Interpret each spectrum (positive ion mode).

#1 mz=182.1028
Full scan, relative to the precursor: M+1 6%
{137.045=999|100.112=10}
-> Best ion formula, uncertain: C7H12N5O+. A better scan would help confirm this. Eluted at 2.8 min. Energy setting: 35.

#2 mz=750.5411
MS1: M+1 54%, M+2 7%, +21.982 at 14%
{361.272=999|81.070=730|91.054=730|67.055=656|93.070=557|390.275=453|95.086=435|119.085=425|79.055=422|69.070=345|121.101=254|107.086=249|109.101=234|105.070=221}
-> Composition C43H77NO7P+; not identified further. Class: Glycerophospholipids. Eluted at 2.8 min. Energy setting: 35.

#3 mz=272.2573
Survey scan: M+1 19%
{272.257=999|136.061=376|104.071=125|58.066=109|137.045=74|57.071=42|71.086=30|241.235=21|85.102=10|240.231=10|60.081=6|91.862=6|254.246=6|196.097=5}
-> Composition C16H34NO2+; not identified further. Eluted at 2.8 min. Energy setting: 35.

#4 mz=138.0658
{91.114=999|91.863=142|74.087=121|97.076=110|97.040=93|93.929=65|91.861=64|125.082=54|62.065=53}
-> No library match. No formula scored well. Small ions: 97.040 C4H5N2O+. The spectrum may be mixed. Eluted at 2.8 min. Energy setting: 35.

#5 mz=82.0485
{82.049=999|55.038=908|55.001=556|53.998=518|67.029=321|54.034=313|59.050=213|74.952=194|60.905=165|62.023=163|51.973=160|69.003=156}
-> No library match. No formula scored well. Neutral losses: HCN to 55.038. The spectrum may be mixed. Eluted at 2.8 min. Energy setting: 35.

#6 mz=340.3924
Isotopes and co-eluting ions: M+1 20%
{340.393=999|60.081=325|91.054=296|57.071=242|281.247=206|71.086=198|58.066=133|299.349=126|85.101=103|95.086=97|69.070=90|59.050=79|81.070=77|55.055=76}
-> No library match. No formula scored well. Small ions: 95.086 C7H11+, 91.054 C7H7+, 85.101 C6H13+. Often a marker: 91.054 (benzyl or tropylium); isomers are possible. Eluted at 2.9 min. Energy setting: 35.

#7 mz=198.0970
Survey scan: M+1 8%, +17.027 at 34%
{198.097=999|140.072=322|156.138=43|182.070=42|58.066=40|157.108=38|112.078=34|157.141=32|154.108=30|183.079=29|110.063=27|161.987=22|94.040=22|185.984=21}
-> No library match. No formula scored well. Eluted at 3.0 min. Energy setting: 35.

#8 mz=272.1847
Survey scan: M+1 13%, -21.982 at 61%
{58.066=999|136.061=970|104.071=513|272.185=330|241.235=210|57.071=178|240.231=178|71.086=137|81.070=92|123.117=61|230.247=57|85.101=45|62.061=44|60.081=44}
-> Best ion formula, uncertain: C14H26NO4+. Eluted at 3.0 min. Energy setting: 35.

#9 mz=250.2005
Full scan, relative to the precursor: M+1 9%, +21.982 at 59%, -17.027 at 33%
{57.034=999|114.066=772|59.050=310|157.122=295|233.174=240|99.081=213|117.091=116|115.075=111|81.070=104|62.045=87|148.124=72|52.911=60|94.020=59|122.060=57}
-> Ion C12H28NO4+, likely [M+NH4]+ of C12H24O4; structure open. Eluted at 3.0 min. Energy setting: 35.

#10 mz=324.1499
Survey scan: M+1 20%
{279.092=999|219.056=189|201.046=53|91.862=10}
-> Fragment formulas: 279.092 C18H16OP+, 201.046 C12H10OP+. Best ion formula, uncertain: C20H23NOP+. Eluted at 3.0 min. Energy setting: 35.

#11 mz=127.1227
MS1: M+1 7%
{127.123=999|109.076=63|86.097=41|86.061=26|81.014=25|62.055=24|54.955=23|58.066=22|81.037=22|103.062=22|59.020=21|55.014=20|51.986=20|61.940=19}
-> Best ion formula, uncertain: C7H15N2+. The call may need more than this one scan. Eluted at 3.1 min. Energy setting: 35.

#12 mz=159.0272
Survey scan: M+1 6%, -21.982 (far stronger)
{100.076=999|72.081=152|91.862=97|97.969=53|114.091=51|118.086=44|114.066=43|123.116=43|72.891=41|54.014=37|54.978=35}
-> Composition C5H4N4NaO+; not identified further. This ion alone may not settle the call. Some main peaks are unassigned, so the spectrum may be mixed. Eluted at 3.1 min. Energy setting: 35.

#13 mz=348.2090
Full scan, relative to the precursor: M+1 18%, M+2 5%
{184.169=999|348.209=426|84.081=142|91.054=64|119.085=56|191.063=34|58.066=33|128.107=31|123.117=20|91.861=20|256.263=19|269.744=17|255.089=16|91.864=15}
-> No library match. Formula candidates: C19H30N3OS+ (score 0.82, explains 65%). The first would be C19H29N3OS as [M+H]+. Small ions: 119.085 C9H11+, 91.054 C7H7+, 84.081 C5H10N+. Eluted at 3.1 min. Energy setting: 35.

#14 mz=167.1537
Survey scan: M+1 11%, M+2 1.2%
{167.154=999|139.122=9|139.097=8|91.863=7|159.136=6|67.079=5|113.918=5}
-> Composition C10H19N2+; not identified further. A better scan would help confirm this. Eluted at 3.2 min. Energy setting: 35.

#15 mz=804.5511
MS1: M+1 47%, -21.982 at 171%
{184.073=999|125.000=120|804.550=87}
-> Peaks explained: 184.073 C5H15NO4P+, 125.000 C2H6O4P+. [M+H]+ of PC 38:7, C46H78NO8P. Eluted at 3.3 min. Energy setting: 35.

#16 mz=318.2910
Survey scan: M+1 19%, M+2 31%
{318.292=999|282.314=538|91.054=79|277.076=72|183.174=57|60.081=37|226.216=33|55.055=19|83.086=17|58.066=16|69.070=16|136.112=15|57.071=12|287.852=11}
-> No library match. No formula scored well. Neutral losses: HCl to 282.314. Small ions: 91.054 C7H7+. Eluted at 3.3 min. Energy setting: 35.

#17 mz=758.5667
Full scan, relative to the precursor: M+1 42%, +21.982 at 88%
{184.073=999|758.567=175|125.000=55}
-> [M+H]+ of PC 34:2, C42H80NO8P. Eluted at 3.4 min. Energy setting: 35.

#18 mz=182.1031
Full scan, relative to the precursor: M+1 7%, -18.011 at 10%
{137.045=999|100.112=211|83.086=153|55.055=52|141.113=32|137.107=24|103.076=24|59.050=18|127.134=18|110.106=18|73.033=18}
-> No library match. No formula scored well. Neutral losses: C2H7N to 137.045. Small ions: 137.045 C5H5N4O+. Eluted at 3.5 min. Energy setting: 35.

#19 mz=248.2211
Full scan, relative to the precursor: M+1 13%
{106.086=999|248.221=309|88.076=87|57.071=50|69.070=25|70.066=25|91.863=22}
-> Ion C13H30NO3+, likely [M+H]+ of C13H29NO3; structure open. Eluted at 3.6 min. Energy setting: 35.

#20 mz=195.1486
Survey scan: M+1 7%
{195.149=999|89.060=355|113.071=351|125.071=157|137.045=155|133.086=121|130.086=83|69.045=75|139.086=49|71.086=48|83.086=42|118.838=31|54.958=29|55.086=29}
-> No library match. No formula scored well. Neutral losses: C4H8 to 139.086. Small ions: 125.071 C6H9N2O+, 113.071 C5H9N2O+, 83.086 C6H11+. Eluted at 3.6 min. Energy setting: 35.

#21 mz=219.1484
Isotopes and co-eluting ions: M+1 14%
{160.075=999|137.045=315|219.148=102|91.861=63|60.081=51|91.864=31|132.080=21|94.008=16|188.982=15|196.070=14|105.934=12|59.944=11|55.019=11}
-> Main product ions: 160.075 C10H10NO+, 60.081 C3H10N+. Composition C13H19N2O+; not identified further. Eluted at 3.6 min. Energy setting: 35.
Ranked candidates for C13H19N2O [M]+: Cinobufotenine, C[N+](C)(C)CCc1c[nH]c2ccc(O)cc12 (0.30) | not listed (0.70)

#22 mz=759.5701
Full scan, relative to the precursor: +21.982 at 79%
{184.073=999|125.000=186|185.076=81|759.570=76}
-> Probably PC 34:2, C42H80NO8P, as [M+H]+. The selected precursor is its M+1 isotope peak. Eluted at 3.6 min. Energy setting: 35.

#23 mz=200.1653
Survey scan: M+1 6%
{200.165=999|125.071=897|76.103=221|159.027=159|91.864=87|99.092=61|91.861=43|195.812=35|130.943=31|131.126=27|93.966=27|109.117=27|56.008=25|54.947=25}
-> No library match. No formula scored well. Eluted at 3.6 min. Energy setting: 35.

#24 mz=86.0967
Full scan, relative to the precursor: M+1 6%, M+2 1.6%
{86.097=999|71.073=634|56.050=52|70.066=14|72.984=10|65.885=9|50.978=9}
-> Best ion formula, uncertain: C5H12N+. Eluted at 3.7 min. Energy setting: 35.
Ranked candidates: n,n,n-trimethylethenaminium, C=C[N+](C)(C)C as [M]+ (0.17) | diethyl(methanidylidene)azanium, [CH-]=[N+](CC)CC as [M+H]+ (0.07) | N-ethenyl-N-methylethanamine, C=CN(C)CC as [M+H]+ (0.03) | not listed (0.73)

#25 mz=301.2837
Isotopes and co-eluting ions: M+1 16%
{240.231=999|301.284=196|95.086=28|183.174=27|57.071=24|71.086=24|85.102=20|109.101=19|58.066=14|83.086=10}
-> Likely lauramidopropyl dimethylamine oxide, CCCCCCCCCCCC(=O)NCCC[N+](C)(C)[O-] or a close isomer (C17H36N2O2, [M+H]+). Eluted at 3.7 min. Energy setting: 35.
Ranked candidates for C17H36N2O2 [M+H]+: lauramidopropyl dimethylamine oxide, CCCCCCCCCCCC(=O)NCCC[N+](C)(C)[O-] (0.77) | not listed (0.23)

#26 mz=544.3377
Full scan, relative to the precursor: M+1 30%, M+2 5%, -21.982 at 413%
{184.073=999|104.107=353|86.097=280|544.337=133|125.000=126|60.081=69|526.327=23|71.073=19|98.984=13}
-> Fragments: 184.073 C5H15NO4P+, 104.107 C5H14NO+, 86.097 C5H12N+. Tentatively the lipid LPC 20:4 (C28H50NO7P, [M+H]+). Eluted at 3.9 min. Energy setting: 35.

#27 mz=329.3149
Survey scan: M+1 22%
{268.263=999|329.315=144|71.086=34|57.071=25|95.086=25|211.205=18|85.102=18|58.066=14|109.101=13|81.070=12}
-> Likely N,N-dimethyl-3-(tetradecanoylamino)propan-1-amine oxide, CCCCCCCCCCCCCC(=O)NCCC[N+](C)(C)[O-] or a close isomer (C19H40N2O2, [M+H]+). Eluted at 3.9 min. Energy setting: 35.
Ranked candidates for C19H40N2O2 [M+H]+: N,N-dimethyl-3-(tetradecanoylamino)propan-1-amine oxide, CCCCCCCCCCCCCC(=O)NCCC[N+](C)(C)[O-] (0.78) | not listed (0.22)

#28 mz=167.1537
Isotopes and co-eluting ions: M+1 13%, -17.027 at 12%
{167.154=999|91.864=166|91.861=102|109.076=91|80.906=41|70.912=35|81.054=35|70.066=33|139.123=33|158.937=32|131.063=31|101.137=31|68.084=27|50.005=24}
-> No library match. No formula scored well. Neutral losses: C2H4 to 139.123. Small ions: 139.123 C8H15N2+, 109.076 C6H9N2+. Eluted at 3.9 min. Energy setting: 35.

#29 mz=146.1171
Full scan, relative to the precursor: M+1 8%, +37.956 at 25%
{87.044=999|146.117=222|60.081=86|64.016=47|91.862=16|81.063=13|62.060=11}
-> Assigned ions: 87.044 C4H7O2+, 60.081 C3H10N+. Tentatively Acetylcholine, CC(=O)OCC[N+](C)(C)C (C7H16NO2, [M]+). Eluted at 3.9 min. Energy setting: 35.
Ranked candidates for C7H16NO2 [M]+: Acetylcholine, CC(=O)OCC[N+](C)(C)C (0.52) | Deoxycarnitine, C[N+](C)(C)CCCC(=O)O (0.05) | not listed (0.43)

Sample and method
MS platform: Thermo Q Exactive Orbitrap
Study design: Metabolite changes in the tectum of Xenopus laevis frogs were profiled after optic nerve crush injury, compared with sham surgery and uninjured controls. Tecta were collected 12 and 27 days after injury, with 3 tecta pooled per sample.
This injection: run type: pooled QC; method: HILIC, positive ion mode; chromatography: HILIC; Thermo Accucore Amide HILIC (150 x 2.1mm, 2.6um); sample source: Tectum
Study: Metabolomic analysis of Axon Regeneration in Xenopus laevis Tectum
